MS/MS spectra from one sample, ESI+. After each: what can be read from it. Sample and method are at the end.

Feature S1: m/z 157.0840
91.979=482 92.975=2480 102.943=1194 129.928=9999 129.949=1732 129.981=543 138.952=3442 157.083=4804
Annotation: Ion formula probably C6H14NaO3+. Another ion of the same compound would help confirm this. Much of the strong signal is not assigned to this ion. It comes off at 5.3 min.

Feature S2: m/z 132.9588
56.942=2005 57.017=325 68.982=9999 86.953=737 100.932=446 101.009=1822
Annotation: Reads as inorganic or metal-containing ion. (p = 0.80). It comes off at 4.8 min.

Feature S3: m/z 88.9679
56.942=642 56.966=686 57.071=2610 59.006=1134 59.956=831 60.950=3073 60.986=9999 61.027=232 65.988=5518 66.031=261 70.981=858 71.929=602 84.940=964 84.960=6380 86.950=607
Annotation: Reads as inorganic or metal-containing ion. (p = 0.80). It comes off at 5.1 min.

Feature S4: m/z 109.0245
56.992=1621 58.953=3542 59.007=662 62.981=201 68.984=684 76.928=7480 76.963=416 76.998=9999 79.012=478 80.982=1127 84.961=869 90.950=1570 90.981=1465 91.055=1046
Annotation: Mass differences fit CH4O to 76.998. It comes off at 5.1 min.

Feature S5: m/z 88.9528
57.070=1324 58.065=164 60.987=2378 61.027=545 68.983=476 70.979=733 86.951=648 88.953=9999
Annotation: Reads as inorganic or metal-containing ion. (p = 0.80). It comes off at 4.8 min.

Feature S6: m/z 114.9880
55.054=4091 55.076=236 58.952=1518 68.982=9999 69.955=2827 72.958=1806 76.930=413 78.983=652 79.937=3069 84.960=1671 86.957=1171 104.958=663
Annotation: Reads as inorganic or metal-containing ion. This scan alone may not settle the call. (p = 0.68). It comes off at 5.0 min.

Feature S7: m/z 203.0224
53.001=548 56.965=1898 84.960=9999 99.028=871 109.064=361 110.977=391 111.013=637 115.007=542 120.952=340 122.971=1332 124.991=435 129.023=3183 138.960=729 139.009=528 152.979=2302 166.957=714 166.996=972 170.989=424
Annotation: Reads as inorganic or metal-containing ion. (p = 0.80). It comes off at 5.3 min.

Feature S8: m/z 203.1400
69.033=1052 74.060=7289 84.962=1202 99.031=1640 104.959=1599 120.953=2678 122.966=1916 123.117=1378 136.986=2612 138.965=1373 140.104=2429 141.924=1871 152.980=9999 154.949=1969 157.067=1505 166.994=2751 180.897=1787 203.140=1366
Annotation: Not annotated. It comes off at 5.1 min.

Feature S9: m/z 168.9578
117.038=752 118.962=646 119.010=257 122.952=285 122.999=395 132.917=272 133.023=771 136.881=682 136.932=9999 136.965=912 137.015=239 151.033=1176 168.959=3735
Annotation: Reads as inorganic or metal-containing ion. (p = 0.80). It comes off at 4.7 min.

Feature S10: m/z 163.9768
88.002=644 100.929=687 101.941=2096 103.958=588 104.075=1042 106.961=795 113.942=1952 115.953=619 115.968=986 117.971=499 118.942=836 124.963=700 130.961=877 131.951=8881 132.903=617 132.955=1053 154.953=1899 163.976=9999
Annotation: Reads as inorganic or metal-containing ion. This scan alone may not settle the call. (p = 0.76). It comes off at 5.2 min.

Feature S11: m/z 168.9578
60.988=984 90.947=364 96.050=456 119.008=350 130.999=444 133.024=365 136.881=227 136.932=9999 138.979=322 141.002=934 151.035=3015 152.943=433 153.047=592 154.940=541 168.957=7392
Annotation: Reads as inorganic or metal-containing ion. This scan alone may not settle the call. (p = 0.78). It comes off at 5.2 min.

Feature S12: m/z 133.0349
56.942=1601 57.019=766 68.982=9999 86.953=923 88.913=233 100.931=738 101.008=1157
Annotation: Probably not a sample metabolite as such: magnesium adduct ion, MgC3H9O4+. (p = 0.74). It comes off at 4.8 min.

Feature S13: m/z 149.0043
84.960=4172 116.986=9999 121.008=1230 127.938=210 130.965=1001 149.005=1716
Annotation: Reads as inorganic or metal-containing ion. (p = 0.80). It comes off at 4.7 min.

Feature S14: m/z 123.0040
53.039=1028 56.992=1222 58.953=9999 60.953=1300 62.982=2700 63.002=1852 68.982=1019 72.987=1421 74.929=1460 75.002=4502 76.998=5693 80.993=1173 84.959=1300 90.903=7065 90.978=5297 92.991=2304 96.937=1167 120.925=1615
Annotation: Mass differences fit CH4O to 90.978, C2H2O to 80.993, CH2O2 to 76.998, C2H4O2 to 62.982. It comes off at 5.0 min.

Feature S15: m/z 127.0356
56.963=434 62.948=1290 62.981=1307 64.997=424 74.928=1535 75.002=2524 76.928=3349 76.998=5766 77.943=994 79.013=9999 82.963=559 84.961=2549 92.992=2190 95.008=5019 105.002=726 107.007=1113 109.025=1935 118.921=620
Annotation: Probably not a sample metabolite as such: magnesium adduct ion, MgC3H7N2O2+. (p = 0.71). It comes off at 5.2 min.

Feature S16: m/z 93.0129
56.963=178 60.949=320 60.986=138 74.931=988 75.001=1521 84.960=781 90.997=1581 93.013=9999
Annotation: Ion formula probably CH5N2OS+. This scan alone may not settle the call. It comes off at 5.3 min.

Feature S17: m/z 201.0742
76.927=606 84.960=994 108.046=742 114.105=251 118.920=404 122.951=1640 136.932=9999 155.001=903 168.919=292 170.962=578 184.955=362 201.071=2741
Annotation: Reads as inorganic or metal-containing ion. (p = 0.80). It comes off at 5.0 min.

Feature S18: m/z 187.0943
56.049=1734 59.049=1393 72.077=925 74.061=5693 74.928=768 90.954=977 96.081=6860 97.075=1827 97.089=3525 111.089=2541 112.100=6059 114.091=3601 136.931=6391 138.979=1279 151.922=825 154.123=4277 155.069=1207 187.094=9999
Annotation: Unknown. It comes off at 5.2 min.

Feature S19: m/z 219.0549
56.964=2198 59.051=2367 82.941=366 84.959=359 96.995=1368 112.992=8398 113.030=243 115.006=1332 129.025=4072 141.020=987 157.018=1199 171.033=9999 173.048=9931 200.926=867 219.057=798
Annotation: Probably not a sample metabolite as such: calcium adduct ion, CaC7H15O5+. (p = 0.93). It comes off at 5.3 min.

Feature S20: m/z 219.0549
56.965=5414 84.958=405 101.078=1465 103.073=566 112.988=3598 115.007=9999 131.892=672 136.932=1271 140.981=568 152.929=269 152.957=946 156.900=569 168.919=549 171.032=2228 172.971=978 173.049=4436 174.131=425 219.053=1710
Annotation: Probably not a sample metabolite as such: calcium adduct ion, CaC7H15O5+. (p = 0.86). It comes off at 4.8 min.

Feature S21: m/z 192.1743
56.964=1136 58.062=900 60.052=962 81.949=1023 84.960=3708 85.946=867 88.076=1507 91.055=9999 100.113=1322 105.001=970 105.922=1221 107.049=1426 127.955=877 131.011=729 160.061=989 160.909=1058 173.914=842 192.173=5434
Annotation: Unknown. It comes off at 5.2 min.

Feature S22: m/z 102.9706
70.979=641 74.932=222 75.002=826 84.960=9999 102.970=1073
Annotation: Reads as inorganic or metal-containing ion. (p = 0.80). It comes off at 4.8 min.

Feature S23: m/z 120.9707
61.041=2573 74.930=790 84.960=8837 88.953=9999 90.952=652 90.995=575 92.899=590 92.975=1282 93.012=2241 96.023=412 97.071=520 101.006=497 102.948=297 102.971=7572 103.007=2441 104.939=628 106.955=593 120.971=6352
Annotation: Reads as inorganic or metal-containing ion. (p = 0.80). It comes off at 5.0 min.

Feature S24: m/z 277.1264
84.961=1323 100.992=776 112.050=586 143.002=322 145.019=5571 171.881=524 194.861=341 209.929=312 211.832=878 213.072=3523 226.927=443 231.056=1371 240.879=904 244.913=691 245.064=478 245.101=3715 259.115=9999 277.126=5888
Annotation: Mass differences fit H2O to 259.115, CH4O to 245.101. It comes off at 5.0 min.

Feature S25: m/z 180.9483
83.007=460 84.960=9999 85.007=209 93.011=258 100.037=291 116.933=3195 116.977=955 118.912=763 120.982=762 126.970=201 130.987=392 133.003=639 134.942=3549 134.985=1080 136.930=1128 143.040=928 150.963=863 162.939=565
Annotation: Reads as inorganic or metal-containing ion. (p = 0.80). It comes off at 4.9 min.

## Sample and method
Source: Mus musculus
MS platform: 6545 Q-TOF LC/MS
Study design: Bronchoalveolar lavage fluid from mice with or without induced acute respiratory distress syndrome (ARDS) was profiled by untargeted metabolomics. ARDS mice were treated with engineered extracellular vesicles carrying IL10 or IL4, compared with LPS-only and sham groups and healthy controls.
Sample metadata: health: ARDS model; material: bronchoalveolar lavage fluid; latitude and longitude as deposited: 40.00 N, 83.02 W; extract: chloroform-methanol-water (1:3:1); treatment: LPS ARDS plus IL10 engineered EVs
Project: Metadata upload MSV000089900 -GNPS - Untargeted metabolomics of mice BALF (treatment of ARDS with engineered EVs) (POSITIVE mode)
